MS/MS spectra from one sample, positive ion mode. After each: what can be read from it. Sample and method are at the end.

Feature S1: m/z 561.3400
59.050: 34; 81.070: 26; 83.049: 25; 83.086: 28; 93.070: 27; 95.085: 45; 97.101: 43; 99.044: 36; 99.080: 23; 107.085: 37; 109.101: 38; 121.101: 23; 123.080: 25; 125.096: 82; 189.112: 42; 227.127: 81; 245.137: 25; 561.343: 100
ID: Best ion formula, uncertain: C30H50NaO8+. The call may need more than this one scan. Retention 5.0 min.

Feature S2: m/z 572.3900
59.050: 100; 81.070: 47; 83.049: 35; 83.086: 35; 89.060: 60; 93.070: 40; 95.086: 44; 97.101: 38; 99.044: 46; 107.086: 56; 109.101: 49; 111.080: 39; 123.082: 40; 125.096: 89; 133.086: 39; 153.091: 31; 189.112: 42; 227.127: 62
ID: Small ions: 109.101 C8H13+, 107.086 C8H11+, 89.060 C4H9O2+, 81.070 C6H9+, 59.050 C3H7O+. Tentative formulas, best first: C29H54N3O8+ 0.08. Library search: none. Retention 5.0 min.

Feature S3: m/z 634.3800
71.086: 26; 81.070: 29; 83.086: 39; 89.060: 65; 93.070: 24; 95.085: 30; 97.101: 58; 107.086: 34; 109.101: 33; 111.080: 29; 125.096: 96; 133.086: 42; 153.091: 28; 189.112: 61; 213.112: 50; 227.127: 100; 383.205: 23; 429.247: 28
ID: Best ion formula, uncertain: C31H56NO12+. This scan alone may not settle the call. Retention 5.1 min.

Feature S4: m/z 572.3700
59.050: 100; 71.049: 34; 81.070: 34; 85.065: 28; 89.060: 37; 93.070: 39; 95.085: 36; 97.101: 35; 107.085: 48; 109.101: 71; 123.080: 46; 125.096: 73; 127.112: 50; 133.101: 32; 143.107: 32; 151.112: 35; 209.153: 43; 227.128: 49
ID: The ion is C30H55NO7P+. Likely class: Glycerophospholipids. This scan alone may not settle the call. Retention 5.1 min.

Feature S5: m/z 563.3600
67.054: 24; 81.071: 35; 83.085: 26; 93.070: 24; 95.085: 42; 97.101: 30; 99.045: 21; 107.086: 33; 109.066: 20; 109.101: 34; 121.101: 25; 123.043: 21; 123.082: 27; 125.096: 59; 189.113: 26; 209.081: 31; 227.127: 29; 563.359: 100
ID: Small ions: 123.082 C8H11O+, 107.086 C8H11+, 97.101 C7H13+, 95.085 C7H11+, 81.071 C6H9+. Tentative formulas, best first: C32H51O8+ 0.30. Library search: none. Retention 5.1 min.

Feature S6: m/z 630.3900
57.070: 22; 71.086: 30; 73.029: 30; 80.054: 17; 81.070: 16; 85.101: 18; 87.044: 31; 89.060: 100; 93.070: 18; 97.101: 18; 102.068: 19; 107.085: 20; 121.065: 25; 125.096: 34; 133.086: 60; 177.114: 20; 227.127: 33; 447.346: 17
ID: Best ion formula, uncertain: C32H56NO11+. This ion alone may not settle the call. Retention 5.2 min.

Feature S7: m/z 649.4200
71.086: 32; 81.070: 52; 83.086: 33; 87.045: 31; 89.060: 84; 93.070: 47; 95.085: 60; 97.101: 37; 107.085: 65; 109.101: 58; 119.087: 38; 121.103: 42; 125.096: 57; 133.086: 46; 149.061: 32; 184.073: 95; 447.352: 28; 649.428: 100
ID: Small ions: 109.101 C8H13+, 107.085 C8H11+, 95.085 C7H11+, 89.060 C4H9O2+, 81.070 C6H9+. Formula: undetermined. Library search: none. Retention 5.5 min.

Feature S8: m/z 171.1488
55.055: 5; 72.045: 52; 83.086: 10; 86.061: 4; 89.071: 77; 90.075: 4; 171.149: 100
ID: Ion C9H19N2O+, likely [M+H]+ of C9H18N2O; structure open. Retention 5.8 min.
Possible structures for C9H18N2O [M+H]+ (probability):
- 3-Cyclohexyl-1,1-dimethylurea, CN(C)C(=O)NC1CCCCC1: 28%
- other: 72%

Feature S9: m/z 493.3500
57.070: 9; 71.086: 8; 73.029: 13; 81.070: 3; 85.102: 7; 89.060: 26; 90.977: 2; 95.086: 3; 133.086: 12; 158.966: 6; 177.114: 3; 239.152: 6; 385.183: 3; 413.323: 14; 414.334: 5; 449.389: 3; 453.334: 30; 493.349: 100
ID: Small ions: 89.060 C4H9O2+, 85.102 C6H13+, 73.029 C3H5O2+, 71.086 C5H11+, 57.070 C4H9+. Formula: undetermined. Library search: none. Retention 5.8 min.

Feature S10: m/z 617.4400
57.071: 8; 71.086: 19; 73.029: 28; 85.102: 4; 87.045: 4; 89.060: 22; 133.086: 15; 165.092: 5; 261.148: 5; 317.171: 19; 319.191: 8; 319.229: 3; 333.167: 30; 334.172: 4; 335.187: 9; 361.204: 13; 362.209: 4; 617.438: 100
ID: Best ion formula, uncertain: C35H62NaO7+. This ion alone may not settle the call. Retention 5.9 min.

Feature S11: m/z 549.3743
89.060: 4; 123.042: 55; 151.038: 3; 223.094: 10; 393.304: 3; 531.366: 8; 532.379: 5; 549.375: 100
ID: Neutral losses: H2O to 531.366. Best ion formula, uncertain: C30H54NaO7+. Retention 5.9 min.

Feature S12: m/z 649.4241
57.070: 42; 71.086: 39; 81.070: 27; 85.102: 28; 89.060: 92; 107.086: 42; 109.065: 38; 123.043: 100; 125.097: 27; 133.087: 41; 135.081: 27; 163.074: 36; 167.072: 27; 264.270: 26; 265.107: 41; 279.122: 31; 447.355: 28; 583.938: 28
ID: Small ions: 107.086 C8H11+, 89.060 C4H9O2+, 85.102 C6H13+, 71.086 C5H11+, 57.070 C4H9+. Formula: undetermined. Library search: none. Retention 5.9 min.

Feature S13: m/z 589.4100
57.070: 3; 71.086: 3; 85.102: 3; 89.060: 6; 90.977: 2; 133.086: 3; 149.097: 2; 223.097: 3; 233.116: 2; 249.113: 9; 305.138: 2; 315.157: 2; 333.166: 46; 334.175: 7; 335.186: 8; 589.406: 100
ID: Best ion formula, uncertain: C33H58NaO7+. This scan alone may not settle the call. Retention 5.9 min.

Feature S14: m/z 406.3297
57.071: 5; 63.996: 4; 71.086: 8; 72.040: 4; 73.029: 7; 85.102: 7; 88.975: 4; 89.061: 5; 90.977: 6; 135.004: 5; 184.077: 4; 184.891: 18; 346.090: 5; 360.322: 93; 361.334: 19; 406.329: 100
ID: Neutral losses: CH2O2 to 360.322. Best ion formula, uncertain: C25H44NO3+. This scan alone may not settle the call. Retention 5.9 min.

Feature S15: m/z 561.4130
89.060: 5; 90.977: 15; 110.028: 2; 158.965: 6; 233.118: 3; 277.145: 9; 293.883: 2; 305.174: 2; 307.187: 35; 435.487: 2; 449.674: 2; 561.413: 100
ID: Best ion formula, uncertain: C32H58NaO6+. This ion alone may not settle the call. Retention 5.9 min.

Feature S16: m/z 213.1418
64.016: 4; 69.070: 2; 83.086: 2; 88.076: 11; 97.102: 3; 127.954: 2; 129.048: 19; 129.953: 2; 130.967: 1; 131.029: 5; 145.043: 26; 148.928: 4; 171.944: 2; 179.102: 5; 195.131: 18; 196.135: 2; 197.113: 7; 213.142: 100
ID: Neutral losses: H2O to 195.131. Small ions: 97.102 C7H13+, 83.086 C6H11+, 69.070 C5H9+. Formula: undetermined. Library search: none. Retention 6.0 min.

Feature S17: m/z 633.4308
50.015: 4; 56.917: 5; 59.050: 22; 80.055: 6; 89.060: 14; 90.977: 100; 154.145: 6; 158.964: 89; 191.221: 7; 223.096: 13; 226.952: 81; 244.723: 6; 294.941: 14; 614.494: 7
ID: Best ion formula, uncertain: C35H62NaO8+. This ion alone may not settle the call. Much of the strong signal is not assigned to this ion. Retention 6.0 min.

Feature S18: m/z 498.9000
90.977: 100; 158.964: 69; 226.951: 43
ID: Probably not a sample metabolite as such: salt cluster ion, C7H3O10F6Na6+. Retention 6.0 min.

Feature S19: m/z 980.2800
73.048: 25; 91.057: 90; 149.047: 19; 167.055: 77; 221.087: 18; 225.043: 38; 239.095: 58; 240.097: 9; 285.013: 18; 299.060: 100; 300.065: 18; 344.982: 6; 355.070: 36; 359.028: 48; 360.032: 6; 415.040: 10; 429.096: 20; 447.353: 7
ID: Reads as siloxane background ion. Retention 6.0 min.

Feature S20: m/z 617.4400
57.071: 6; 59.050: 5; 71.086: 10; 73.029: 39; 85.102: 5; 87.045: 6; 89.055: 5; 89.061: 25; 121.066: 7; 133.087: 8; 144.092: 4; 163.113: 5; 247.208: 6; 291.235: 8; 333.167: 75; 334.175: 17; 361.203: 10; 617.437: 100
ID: Ion C35H62NaO7+, likely [M+Na]+ of C35H62O7; structure open. This ion alone may not settle the call. Retention 6.0 min.

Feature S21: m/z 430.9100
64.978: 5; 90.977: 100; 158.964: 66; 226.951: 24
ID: Reads as inorganic or metal-containing ion. Retention 6.1 min.

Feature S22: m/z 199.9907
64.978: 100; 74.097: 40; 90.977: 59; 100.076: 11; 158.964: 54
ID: Reads as inorganic or metal-containing ion. Retention 6.1 min.

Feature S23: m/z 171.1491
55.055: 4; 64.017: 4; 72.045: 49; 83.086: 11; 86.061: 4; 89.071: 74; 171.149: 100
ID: Ion C9H19N2O+, likely [M+H]+ of C9H18N2O; structure open. Retention 6.1 min.
Possible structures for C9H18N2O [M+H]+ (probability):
- 3-Cyclohexyl-1,1-dimethylurea, CN(C)C(=O)NC1CCCCC1: 28%
- other: 72%

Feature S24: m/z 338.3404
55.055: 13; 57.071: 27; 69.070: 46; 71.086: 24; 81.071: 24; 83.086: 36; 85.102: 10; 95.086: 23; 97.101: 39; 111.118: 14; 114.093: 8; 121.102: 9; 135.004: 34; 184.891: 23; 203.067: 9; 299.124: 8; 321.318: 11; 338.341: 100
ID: Assigned ions: 97.101 C7H13+, 83.086 C6H11+, 69.070 C5H9+. Ion C22H44NO+, likely [M+H]+ of C22H43NO; structure open. Retention 6.1 min.

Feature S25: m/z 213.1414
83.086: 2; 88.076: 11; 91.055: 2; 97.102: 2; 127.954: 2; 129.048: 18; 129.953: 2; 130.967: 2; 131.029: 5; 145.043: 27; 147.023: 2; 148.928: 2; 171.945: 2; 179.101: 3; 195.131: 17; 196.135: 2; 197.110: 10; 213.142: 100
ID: Neutral losses: H2O to 195.131. Small ions: 97.102 C7H13+, 83.086 C6H11+. Formula: undetermined. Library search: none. Retention 6.1 min.

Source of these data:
Species: Homo sapiens
MS platform: Q Exactive
Preparation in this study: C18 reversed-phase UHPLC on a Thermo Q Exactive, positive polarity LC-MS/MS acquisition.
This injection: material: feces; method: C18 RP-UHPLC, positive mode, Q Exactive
Study: ONR HumanStudy
